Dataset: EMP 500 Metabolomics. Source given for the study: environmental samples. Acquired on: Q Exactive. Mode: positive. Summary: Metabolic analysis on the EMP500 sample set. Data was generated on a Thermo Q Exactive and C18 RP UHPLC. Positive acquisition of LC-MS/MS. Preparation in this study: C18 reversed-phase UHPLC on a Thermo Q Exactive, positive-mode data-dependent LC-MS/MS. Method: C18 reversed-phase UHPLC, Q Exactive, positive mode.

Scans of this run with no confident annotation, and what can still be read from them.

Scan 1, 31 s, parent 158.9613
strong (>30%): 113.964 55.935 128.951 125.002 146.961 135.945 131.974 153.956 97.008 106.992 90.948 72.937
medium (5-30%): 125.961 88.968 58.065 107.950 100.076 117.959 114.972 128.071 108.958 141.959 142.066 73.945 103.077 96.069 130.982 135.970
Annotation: Likely inorganic or metal-containing ion. (p = 0.80)

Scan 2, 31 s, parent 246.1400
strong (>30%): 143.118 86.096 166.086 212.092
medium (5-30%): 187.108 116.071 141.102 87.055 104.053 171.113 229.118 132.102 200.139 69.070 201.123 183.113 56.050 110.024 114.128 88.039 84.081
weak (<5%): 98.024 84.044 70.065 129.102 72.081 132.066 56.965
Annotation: Fragments with one fitting formula: 87.055 C3H7N2O+.

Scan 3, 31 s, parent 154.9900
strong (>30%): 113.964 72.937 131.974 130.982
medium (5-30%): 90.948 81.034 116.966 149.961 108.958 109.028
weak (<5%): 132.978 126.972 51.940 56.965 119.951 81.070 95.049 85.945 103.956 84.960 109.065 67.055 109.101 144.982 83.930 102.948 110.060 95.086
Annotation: Likely inorganic or metal-containing ion. (p = 0.80)

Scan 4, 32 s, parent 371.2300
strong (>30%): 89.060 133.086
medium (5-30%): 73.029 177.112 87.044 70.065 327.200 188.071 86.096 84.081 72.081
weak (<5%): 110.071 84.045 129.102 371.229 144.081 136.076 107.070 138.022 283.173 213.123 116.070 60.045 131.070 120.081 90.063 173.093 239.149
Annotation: Fragments with one fitting formula: 89.060 C4H9O2+, 87.044 C4H7O2+, 86.096 C5H12N+, 84.081 C5H10N+, 73.029 C3H5O2+, 72.081 C4H10N+, 70.065 C4H8N+.

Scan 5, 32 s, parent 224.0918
strong (>30%): 88.039 [C3H6NO2+] 224.092 [precursor] 73.029 [C3H5O2+]
medium (5-30%): 120.044 [C7H6NO+] 120.081 [C8H10N+] 89.060 [C4H9O2+] 204.020 121.028 [C7H5O2+] 155.975 60.045 [C2H6NO+] 200.972 177.957 84.081 [C5H10N+] 206.081 [C11H12NO3+ (loss of H2O)] 58.065 [C3H8N+] 133.086 156.983 86.096 178.086 [C10H12NO2+ (loss of CH2O2)] 129.102 132.081 [C9H10N+ (loss of C2H4O4)] 113.964
weak (<5%): 137.964 195.122 57.034 87.044 160.076 121.084
Annotation: Tentative composition C11H14NO4+. (p = 0.78)

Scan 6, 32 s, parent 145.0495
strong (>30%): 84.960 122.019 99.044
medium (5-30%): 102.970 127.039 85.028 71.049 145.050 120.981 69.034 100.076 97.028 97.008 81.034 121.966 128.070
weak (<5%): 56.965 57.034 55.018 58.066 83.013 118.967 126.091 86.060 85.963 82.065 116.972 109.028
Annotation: Tentative composition C6H9O4+. Much of the strong signal is not assigned to this ion.

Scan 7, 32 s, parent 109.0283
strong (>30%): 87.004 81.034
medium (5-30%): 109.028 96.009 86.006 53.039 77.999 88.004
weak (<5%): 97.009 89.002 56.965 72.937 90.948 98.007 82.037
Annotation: Composition C6H5O2+; not identified further. Much of the strong signal is not assigned to this ion.

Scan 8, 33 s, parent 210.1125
strong (>30%): 74.060 [C3H8NO+]
medium (5-30%): 210.112 [precursor] 87.044 [C4H7O2+] 56.050 [C3H6N+] 175.097
weak (<5%): 126.022 189.058 70.065 84.960 80.948 120.081 72.081 110.071 86.096 56.965 168.077
Annotation: Tentative composition C11H16NO3+. (p = 0.65)

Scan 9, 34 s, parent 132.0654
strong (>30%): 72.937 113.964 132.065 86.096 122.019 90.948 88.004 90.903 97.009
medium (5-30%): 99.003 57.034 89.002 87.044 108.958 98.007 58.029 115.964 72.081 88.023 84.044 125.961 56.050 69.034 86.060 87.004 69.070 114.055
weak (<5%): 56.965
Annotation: Tentative composition C5H10NO3+. Much of the strong signal is not assigned to this ion.

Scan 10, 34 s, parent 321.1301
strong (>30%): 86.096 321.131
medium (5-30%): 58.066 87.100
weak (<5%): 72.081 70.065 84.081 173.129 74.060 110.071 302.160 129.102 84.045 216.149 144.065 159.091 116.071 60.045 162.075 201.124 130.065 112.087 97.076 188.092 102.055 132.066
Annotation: Fragments with one fitting formula: 86.096 C5H12N+, 58.066 C3H8N+.

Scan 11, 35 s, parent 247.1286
strong (>30%): 86.096 [C5H12N+] 116.071 [C5H10NO2+] 132.102 [C6H14NO2+] 201.123 [C9H17N2O3+ (loss of CH2O2)] 88.039 [C3H6NO2+] 104.053 166.086 [C9H12NO2+ (loss of CH7NO3)] 141.102 [C7H13N2O+] 212.092 [C10H14NO4+ (loss of H2O + NH3)]
medium (5-30%): 187.107 [C8H15N2O3+ (loss of C2H4O2)] 56.050 [C3H6N+] 183.113 [C9H15N2O2+ (loss of CH2O2 + H2O)] 69.070 [C5H9+] 229.118 [C10H17N2O4+ (loss of H2O)] 70.065 [C4H8N+] 247.133 87.055 [C3H7N2O+] 110.024 [C5H4NO2+] 134.081 [C5H12NO3+] 115.075 [C6H11O2+] 143.118 [C7H15N2O+] 113.107 [C6H13N2+] 156.102 [C8H14NO2+ (loss of C2H5NO3)] 184.097 [C9H14NO3+ (loss of CH5NO2)] 199.108 [C9H15N2O3+ (loss of CH4O2)] 155.118 [C8H15N2O+ (loss of C2H4O4)]
weak (<5%): 98.024 [C4H4NO2+] 200.139
Annotation: Tentatively Asp-Ile, CCC(C)C(NC(=O)C(N)CC(=O)O)C(=O)O or a related isomer (C10H18N2O5, [M+H]+). Likely class: Carboxylic acids and derivatives. (p = 0.63).
Structure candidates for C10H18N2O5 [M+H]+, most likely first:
  Asp-Ile, CCC(C)C(NC(=O)C(N)CC(=O)O)C(=O)O (0.63)
  aspartylleucine, CC(C)CC(NC(=O)C(N)CC(=O)O)C(=O)O (0.11)
  none of these (0.26)

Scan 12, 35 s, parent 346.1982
strong (>30%): 86.096 [C5H12N+] 185.165 [C10H21N2O+] 72.081 [C4H10N+]
medium (5-30%): 213.159 [C11H21N2O2+] 247.129 [C10H19N2O5+ (loss of C5H9NO)] 186.169 110.071 [C5H8N3+]
weak (<5%): 89.060 [C4H9O2+] 116.071 [C5H10NO2+] 233.113 [C9H17N2O5+] 74.060 70.065 84.044 136.076 84.081 129.102 73.084 133.086 69.070 102.055 87.100 55.055 328.138 130.050 239.114 318.898 134.089 263.980
Annotation: Likely formula C15H27N3O6 ([M+H]+, ion C15H28N3O6+). Likely class: Polypeptides. (p = 0.98).
Structure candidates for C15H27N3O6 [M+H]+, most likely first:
  Val-Leu-Asp, CC(C)CC(NC(=O)C(N)C(C)C)C(=O)NC(CC(=O)O)C(=O)O (0.11)
  Val-Ile-Asp, CCC(C)C(NC(=O)C(N)C(C)C)C(=O)NC(CC(=O)O)C(=O)O (0.05)
  Leu-Val-Asp, CC(C)CC(N)C(=O)NC(C(=O)NC(CC(=O)O)C(=O)O)C(C)C (0.03)
  none of these (0.81)

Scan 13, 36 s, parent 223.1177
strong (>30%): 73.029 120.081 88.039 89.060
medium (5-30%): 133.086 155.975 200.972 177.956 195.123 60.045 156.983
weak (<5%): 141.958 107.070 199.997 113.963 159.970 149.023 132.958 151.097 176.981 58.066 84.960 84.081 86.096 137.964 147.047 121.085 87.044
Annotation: Precursor loses CO to 195.123. Fragments with one fitting formula: 120.081 C8H10N+, 89.060 C4H9O2+, 88.039 C3H6NO2+, 73.029 C3H5O2+, 60.045 C2H6NO+. Candidate ion formulas, none certain: C10H15N4O2+, score 0.12.

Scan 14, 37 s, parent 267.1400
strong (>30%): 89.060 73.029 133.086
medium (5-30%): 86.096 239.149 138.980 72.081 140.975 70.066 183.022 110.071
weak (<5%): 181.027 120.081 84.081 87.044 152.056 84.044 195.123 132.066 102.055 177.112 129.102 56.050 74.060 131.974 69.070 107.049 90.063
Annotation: Fragments with one fitting formula: 89.060 C4H9O2+, 73.029 C3H5O2+.

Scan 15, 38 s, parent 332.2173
strong (>30%): 86.096 [C5H12N+] 185.165 [C10H21N2O+]
medium (5-30%): 72.081 [C4H10N+] 213.160 [C11H21N2O2+] 215.139 [C10H19N2O3+] 58.066 [C3H8N+] 87.100 243.133 [C11H19N2O4+ (loss of C4H11NO)] 201.087 [C8H13N2O4+]
weak (<5%): 199.180 90.055 120.066 102.055 314.207 197.129 201.123 84.044 233.150 219.134 69.070 116.071 70.065 74.060 84.081 55.055 130.050 219.098 186.169
Annotation: Tentatively Leu-Val-Thr, CC(C)CC(N)C(=O)NC(C(=O)NC(C(=O)O)C(C)O)C(C)C or a related isomer (C15H29N3O5, [M+H]+). Likely class: Polypeptides. (p = 0.50).
Structure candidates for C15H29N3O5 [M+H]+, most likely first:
  Leu-Val-Thr, CC(C)CC(N)C(=O)NC(C(=O)NC(C(=O)O)C(C)O)C(C)C (0.09)
  Val-Leu-Thr, CC(C)CC(NC(=O)C(N)C(C)C)C(=O)NC(C(=O)O)C(C)O (0.05)
  Ile-Val-Thr, CCC(C)C(N)C(=O)NC(C(=O)NC(C(=O)O)C(C)O)C(C)C (0.04)
  none of these (0.82)
